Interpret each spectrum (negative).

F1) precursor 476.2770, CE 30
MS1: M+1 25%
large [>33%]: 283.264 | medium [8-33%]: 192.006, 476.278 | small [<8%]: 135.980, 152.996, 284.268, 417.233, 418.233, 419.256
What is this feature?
Best ion formula, uncertain: C23H43NO7P-. This scan alone may not settle the call. RT 7.3 min.
Annotated peaks: 192.006: C5H7NO5P-; 283.264: C18H35O2-; 476.278: C23H43NO7P- precursor

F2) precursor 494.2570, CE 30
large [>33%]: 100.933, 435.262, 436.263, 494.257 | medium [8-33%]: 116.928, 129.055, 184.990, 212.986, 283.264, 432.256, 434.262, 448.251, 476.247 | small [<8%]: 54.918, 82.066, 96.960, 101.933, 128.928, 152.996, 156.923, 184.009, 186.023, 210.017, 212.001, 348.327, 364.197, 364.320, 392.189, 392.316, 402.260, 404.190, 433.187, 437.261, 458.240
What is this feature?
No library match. No confident formula. The spectrum may be mixed. RT 7.2 min.

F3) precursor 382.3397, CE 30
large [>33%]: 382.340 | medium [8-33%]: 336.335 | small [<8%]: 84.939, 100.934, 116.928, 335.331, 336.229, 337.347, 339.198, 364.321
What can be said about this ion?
Ion formula C24H45O3-; adduct and structure open. What was isolated is the M+1 isotope of that ion. RT 7.2 min.

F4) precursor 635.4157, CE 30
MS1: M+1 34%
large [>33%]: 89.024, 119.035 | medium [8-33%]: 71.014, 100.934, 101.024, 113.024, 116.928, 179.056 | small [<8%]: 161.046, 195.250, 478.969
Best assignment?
Best ion formula, uncertain: C36H59O9-. RT 7.3 min.
Annotated peaks: 71.014: C3H3O2-; 89.024: C3H5O3-; 101.024: C4H5O3-; 113.024: C5H5O3-; 119.035: C4H7O4-; 161.046: C6H9O5-; 179.056: C6H11O6-

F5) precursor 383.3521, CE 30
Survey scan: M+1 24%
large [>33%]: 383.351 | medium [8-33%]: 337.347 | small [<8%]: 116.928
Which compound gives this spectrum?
Ion formula C24H47O3-; adduct and structure open. Class: Fatty Acyls. This scan alone may not settle the call. RT 7.2 min.
Annotated peaks: 337.347: C23H45O- loss of CH2O2; 383.351: C24H47O3- precursor

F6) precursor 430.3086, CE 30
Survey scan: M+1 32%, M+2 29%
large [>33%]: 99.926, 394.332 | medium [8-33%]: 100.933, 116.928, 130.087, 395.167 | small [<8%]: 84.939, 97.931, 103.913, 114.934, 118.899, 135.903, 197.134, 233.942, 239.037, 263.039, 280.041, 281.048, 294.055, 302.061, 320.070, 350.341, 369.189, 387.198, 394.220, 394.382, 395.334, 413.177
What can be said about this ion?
Likely formula C24H45NO3 ([M+Cl]-, ion C24H45ClNO3-). This ion alone may not settle the call. RT 7.3 min.
Annotated peaks: 130.087: C6H12NO2-; 394.332: C24H44NO3- loss of HCl

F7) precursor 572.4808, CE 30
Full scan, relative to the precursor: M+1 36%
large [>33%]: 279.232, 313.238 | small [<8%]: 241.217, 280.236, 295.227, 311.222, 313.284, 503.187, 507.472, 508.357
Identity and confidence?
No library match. Ranked ion formulas (unconfirmed): C33H67NO4P- (77% of fragment height). RT 7.3 min.

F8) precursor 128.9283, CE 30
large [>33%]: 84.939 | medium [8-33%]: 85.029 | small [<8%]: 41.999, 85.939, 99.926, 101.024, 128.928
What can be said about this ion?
Reads as inorganic or metal-containing ion. RT 7.3 min.

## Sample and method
Organism or sample type: Mus musculus
Mass spectrometer: Thermo Orbitrap Exploris 120
Preparation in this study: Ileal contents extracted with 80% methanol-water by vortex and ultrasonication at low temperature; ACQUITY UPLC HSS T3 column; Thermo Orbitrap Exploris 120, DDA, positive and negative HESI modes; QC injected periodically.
Material: ileal contents
Strain: C57BL/6J
Extract: 80% methanol-water
Dose: 0 mg/kg
Treatment: saline control (gavage)
Time: 8 weeks
Dataset: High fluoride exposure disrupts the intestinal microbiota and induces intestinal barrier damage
